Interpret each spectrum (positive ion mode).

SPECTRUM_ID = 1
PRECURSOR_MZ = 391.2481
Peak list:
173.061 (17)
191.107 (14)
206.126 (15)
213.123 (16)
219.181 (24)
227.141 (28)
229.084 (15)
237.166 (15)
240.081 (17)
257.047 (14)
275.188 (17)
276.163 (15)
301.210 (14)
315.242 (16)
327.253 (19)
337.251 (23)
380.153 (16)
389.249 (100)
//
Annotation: Best ion formula, uncertain: C23H35O5+. Some main peaks are unassigned, so the spectrum may be mixed. Eluted at 4.2 min.

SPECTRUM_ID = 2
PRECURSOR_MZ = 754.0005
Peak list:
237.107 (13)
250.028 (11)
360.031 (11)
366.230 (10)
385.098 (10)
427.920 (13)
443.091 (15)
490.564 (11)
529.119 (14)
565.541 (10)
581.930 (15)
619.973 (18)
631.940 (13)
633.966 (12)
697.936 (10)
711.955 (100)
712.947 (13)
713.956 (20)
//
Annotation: Mass differences fit C3H6 to 711.955, C4H8 to 697.936. No confident formula. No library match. Eluted at 1.9 min.

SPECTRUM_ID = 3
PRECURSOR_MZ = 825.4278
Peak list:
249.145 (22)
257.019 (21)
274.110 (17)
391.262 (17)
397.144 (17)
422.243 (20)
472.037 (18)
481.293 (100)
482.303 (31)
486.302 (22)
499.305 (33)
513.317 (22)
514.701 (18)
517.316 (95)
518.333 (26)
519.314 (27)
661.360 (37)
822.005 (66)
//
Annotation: Best ion formula, uncertain: C42H65O16+. Eluted at 4.1 min.

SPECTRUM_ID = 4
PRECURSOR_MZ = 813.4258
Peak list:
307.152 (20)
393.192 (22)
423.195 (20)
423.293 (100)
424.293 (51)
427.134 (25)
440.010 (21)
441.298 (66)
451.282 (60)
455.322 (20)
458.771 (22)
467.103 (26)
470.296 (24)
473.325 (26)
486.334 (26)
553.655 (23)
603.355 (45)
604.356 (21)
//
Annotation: Best ion formula, uncertain: C41H65O16+. Eluted at 3.8 min.

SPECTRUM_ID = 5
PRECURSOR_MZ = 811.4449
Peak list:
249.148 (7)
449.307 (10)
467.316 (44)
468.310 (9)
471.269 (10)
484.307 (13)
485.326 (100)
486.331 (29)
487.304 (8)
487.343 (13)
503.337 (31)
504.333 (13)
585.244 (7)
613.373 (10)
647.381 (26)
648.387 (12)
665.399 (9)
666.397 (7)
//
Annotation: Likely formula C42H66O15 ([M+H]+, ion C42H67O15+). Eluted at 3.9 min.
Annotated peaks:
m/z 249.148 C15H21O3+
m/z 467.316 C30H43O4+
m/z 485.326 C30H45O5+
m/z 487.304 C29H43O6+
m/z 487.343 C30H47O5+
m/z 503.337 C30H47O6+
m/z 613.373 C36H53O8+

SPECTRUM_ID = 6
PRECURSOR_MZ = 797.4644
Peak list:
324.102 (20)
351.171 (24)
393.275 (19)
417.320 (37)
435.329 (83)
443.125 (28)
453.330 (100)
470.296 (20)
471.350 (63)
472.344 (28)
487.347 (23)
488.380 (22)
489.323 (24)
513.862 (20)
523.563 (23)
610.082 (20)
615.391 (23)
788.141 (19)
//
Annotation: Composition C42H69O14+; not identified further. This scan alone may not settle the call. Eluted at 3.8 min.

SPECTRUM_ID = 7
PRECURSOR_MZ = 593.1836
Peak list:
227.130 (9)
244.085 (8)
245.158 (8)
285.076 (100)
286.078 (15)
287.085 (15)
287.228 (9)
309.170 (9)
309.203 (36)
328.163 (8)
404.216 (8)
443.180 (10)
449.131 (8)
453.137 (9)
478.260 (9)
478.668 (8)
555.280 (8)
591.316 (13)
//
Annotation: Composition C28H33O14+; not identified further. This scan alone may not settle the call. Eluted at 4.0 min.
Annotated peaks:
m/z 285.076 C16H13O5+
m/z 309.170 C17H25O5+
m/z 453.137 C21H25O11+

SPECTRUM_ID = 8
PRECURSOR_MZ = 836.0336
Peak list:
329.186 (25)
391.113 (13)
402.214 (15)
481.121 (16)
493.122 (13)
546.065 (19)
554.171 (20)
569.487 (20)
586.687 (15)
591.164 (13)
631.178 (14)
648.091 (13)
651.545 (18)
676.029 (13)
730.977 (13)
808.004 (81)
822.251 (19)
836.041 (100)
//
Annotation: Mass differences fit C2H4 to 808.004. No confident formula. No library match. Eluted at 2.8 min.

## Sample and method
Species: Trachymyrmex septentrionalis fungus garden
Acquired on: maXis
Method: C18 reversed phase, ESI, maXis Q-TOF
Extract: dichloromethane/methanol
Material: fungus garden
Title: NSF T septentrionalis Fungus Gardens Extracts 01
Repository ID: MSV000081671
